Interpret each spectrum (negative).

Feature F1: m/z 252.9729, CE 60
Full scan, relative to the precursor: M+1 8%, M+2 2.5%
59.014 <2.6>;
71.014 <46.8> "C3H3O2- loss of CH4NaO7P";
72.993 <13.5> "C2HO3- loss of C2H6NaO6P";
74.991 <2.8>;
78.959 <8.1> "O3P- loss of C4H7NaO6";
89.024 <6.7> "C3H5O3- loss of CH2NaO6P";
96.960 <21.3>;
114.952 <2.4>;
115.004 <73.4> "C4H3O4- loss of H4NaO5P";
133.014 <100.0> "C4H5O5- loss of H2NaO4P"
Assignment: C4H7NaO9P-; most likely C4H9O9P as [M+Na-2H]-. No structure assigned. Another ion of the same compound would help confirm this. tR 42 s.

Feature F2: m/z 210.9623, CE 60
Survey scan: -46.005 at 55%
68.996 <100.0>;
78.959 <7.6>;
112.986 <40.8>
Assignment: Likely inorganic or metal-containing ion. tR 43 s.

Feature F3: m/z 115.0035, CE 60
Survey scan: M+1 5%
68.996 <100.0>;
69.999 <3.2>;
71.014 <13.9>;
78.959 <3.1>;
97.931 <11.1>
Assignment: Tentative composition C4H3O4-. tR 44 s.

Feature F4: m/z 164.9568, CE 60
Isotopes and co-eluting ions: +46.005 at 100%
59.014 <2.3>;
71.014 <2.8>;
75.009 <2.4>;
78.959 <100.0> "O3P- loss of CH3NaO3";
87.009 <4.0>;
96.960 <12.7>;
96.970 <53.4> "H2O4P- loss of CHNaO2";
105.019 <3.0>
Assignment: CH3NaO6P-; most likely CH5O6P as [M+Na-2H]-. No structure assigned. Another ion of the same compound would help confirm this. tR 44 s.

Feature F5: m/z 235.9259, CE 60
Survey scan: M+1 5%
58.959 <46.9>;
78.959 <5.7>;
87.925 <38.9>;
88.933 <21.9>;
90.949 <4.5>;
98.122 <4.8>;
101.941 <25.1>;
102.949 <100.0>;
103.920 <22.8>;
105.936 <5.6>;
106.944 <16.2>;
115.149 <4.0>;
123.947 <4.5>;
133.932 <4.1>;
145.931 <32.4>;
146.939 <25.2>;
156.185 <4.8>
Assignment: Likely inorganic or metal-containing ion. tR 44 s.

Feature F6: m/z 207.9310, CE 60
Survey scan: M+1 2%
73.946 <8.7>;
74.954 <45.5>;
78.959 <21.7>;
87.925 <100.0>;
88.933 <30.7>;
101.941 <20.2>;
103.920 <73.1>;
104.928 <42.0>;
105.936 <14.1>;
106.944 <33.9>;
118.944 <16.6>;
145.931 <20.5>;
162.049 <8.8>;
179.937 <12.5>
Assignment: Likely inorganic or metal-containing ion. tR 48 s.

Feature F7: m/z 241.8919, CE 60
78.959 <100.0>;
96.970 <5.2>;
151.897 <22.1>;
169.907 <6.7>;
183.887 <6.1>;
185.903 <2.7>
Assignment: Likely inorganic or metal-containing ion. tR 51 s.

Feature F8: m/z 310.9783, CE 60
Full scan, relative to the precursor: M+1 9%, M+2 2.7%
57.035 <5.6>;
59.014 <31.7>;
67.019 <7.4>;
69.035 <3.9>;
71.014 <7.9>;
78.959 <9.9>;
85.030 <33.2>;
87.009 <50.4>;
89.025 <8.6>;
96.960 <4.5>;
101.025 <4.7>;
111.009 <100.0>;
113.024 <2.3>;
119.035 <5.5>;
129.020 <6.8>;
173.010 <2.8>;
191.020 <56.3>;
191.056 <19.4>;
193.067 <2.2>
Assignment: Low-mass fragments fit 89.025 C3H5O3-, 87.009 C3H3O3-, 85.030 C4H5O2-, 71.014 C3H3O2-, 67.019 C4H3O-, 59.014 C2H3O2-, 57.035 C3H5O-. tR 51 s.

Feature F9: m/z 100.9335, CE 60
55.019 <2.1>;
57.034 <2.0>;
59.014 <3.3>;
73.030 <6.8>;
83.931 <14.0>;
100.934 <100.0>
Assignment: No confident match or formula. tR 54 s.

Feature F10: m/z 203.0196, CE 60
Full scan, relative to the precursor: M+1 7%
53.941 <4.3>;
57.035 <4.2> "C3H5O- loss of C4H2O6";
63.979 <3.8>;
69.035 <94.8> "C4H5O- loss of C3H2O6";
70.961 <5.3>;
71.014 <100.0> "C3H3O2- loss of C4H4O5";
72.993 <12.6> "C2HO3- loss of C5H6O4";
75.009 <7.3> "C2H3O3- loss of C5H4O4";
78.959 <4.6>;
79.019 <37.7> "C5H3O- loss of C2H4O6";
85.030 <9.3> "C4H5O2- loss of C3H2O5";
87.009 <11.4> "C3H3O3- loss of C4H4O4";
97.029 <83.4> "C5H5O2- loss of C2H2O5";
141.020 <15.2> "C6H5O4- loss of CH2O3";
158.917 <6.0>;
185.903 <6.2>;
203.020 <78.1> "C7H7O7- (precursor)"
Assignment: [M-H]- of C7H8O7; best candidate, uncertain: Daucic acid, O=C(O)C1=CC(O)C(O)C(C(=O)O)O1. tR 54 s.
Ranked candidates for C7H8O7 [M-H]-: Daucic acid, O=C(O)C1=CC(O)C(O)C(C(=O)O)O1 (0.61); O=C(O)CC(O)C1OC(=O)C(O)=C1O (0.04); not listed (0.35)

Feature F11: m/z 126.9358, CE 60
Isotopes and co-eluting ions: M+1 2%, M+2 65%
82.946 <100.0> "CHCl2- loss of CO2";
126.936 <2.0> "C2HCl2O2- (precursor)"
Assignment: [M-H]- of C2H2Cl2O2; best candidate, uncertain: Dichloroacetic acid, O=C(O)C(Cl)Cl. Class: Carboxylic acids and derivatives. This scan alone may not settle the call. tR 55 s.
Ranked candidates for C2H2Cl2O2 [M-H]-: Dichloroacetic acid, O=C(O)C(Cl)Cl (0.54); 2,2-dichloroethene-1,1-diol, OC(O)=C(Cl)Cl (0.07); not listed (0.39)

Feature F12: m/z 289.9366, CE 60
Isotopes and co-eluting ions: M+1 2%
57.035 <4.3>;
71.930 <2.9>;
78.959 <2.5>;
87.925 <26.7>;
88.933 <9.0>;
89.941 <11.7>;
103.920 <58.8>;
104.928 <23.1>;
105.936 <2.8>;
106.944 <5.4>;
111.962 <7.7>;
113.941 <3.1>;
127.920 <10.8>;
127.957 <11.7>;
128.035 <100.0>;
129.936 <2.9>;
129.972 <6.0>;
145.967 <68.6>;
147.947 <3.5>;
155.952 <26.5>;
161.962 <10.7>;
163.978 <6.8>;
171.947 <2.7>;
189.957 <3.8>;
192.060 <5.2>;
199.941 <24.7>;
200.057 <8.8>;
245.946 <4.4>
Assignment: Likely inorganic or metal-containing ion. tR 56 s.

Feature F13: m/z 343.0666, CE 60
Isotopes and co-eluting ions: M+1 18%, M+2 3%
59.014 <11.8> "C2H3O2-";
71.014 <7.2> "C3H3O2-";
73.029 <2.2>;
78.011 <2.5>;
78.959 <9.3>;
79.019 <3.2>;
81.035 <3.4>;
83.050 <3.5>;
85.030 <29.4> "C4H5O2-";
87.009 <5.4> "C3H3O3-";
89.025 <3.8>;
93.035 <13.0> "C6H5O-";
97.030 <2.1>;
101.024 <2.6>;
107.014 <100.0>;
109.029 <3.3>;
111.045 <2.7>;
125.024 <63.0> "C6H5O3-";
127.041 <3.6>;
169.014 <89.6> "C7H5O5- loss of C7H10O5";
191.056 <79.6> "C7H11O6- loss of C7H4O4";
297.118 <3.7>;
343.066 <2.8> "C14H15O10- (precursor)"
Assignment: [M-H]- of C14H16O10; probably Theogallin, O=C(OC1CC(O)(C(=O)O)CC(O)C1O)c1cc(O)c(O)c(O)c1 or a near isomer. Class: Organooxygen compounds. tR 56 s.
Ranked candidates for C14H16O10 [M-H]-: 4-O-Galloylquinic acid, O=C(OC1C(O)CC(O)(C(=O)O)CC1O)c1cc(O)c(O)c(O)c1 (0.30); Theogallin, O=C(OC1CC(O)(C(=O)O)CC(O)C1O)c1cc(O)c(O)c(O)c1 (0.24); O=C(OC1(C(=O)O)CC(O)C(O)C(O)C1)c1cc(O)c(O)c(O)c1 (0.07); not listed (0.39)

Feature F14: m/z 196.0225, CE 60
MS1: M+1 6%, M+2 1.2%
78.959 <2.6>;
128.035 <100.0> "C5H6NO3- loss of CHNaO2"
Assignment: C6H7NNaO5-; most likely C5H7NO3 as [M-H+HCOONa]-. No structure assigned. Another ion of the same compound would help confirm this. tR 58 s.

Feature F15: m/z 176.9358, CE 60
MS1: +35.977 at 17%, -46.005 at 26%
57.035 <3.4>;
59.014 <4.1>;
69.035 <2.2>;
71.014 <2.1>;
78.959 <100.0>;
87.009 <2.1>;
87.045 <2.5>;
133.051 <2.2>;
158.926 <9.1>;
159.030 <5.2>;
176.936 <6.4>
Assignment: Precursor loses H3PO4 to 78.959. tR 58 s.

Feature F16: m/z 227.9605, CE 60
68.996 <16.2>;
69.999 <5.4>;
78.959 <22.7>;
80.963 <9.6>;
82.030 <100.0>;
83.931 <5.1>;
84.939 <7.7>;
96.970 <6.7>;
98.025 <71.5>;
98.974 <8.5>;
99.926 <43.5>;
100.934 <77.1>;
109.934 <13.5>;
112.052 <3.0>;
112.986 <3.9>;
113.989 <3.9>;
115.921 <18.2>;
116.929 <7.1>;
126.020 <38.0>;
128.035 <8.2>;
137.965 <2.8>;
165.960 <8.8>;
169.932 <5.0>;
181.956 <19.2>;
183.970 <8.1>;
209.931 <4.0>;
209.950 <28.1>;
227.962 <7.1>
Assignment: Likely inorganic or metal-containing ion. tR 59 s.

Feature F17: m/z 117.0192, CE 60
73.030 <100.0> "C3H5O2- loss of CO2";
99.009 <8.5> "C4H3O3- loss of H2O";
99.926 <40.3>;
117.019 <16.6> "C4H5O4- (precursor)"
Assignment: [M-H]- of C4H6O4, probably Succinic acid, O=C(O)CCC(=O)O. The spectrum may be mixed. tR 59 s.
Ranked candidates for C4H6O4 [M-H]-: Succinic acid, O=C(O)CCC(=O)O (0.75); not listed (0.25)

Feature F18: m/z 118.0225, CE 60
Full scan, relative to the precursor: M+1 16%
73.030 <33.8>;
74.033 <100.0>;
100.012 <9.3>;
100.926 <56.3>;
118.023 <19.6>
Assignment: Tentative composition C4H5O4-. The selected precursor is its M+1 isotope peak. tR 60 s.

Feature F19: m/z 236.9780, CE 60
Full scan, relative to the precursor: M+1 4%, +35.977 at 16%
71.014 <2.9>;
73.030 <100.0> "C3H5O2- loss of CH2NaO6P";
78.959 <20.7> "O3P- loss of C4H7NaO5";
96.960 <14.7>;
96.970 <3.5>;
99.009 <10.6> "C4H3O3- loss of H4NaO5P";
99.926 <3.1>;
115.004 <2.3>;
116.929 <6.5>;
117.019 <89.6> "C4H5O4- loss of H2NaO4P";
120.997 <2.9>
Assignment: C4H7NaO8P-; most likely C4H9O8P as [M+Na-2H]-. No structure assigned. Another ion of the same compound would help confirm this. tR 60 s.

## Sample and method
Organism: Quercus ilex
Instrument: Thermo Q Exactive Orbitrap
Preparation in this study: Freeze-dried leaf powder extracted with cold 80% ethanol, sonicated, dried and reconstituted in 50% methanol; UHPLC BEH C18 with water/methanol 0.1% formic acid gradient, Q Exactive Orbitrap, positive and negative modes.
Method: negative mode
Treatment: control (watered, not inoculated)
Material: leaf
Time: day 12
This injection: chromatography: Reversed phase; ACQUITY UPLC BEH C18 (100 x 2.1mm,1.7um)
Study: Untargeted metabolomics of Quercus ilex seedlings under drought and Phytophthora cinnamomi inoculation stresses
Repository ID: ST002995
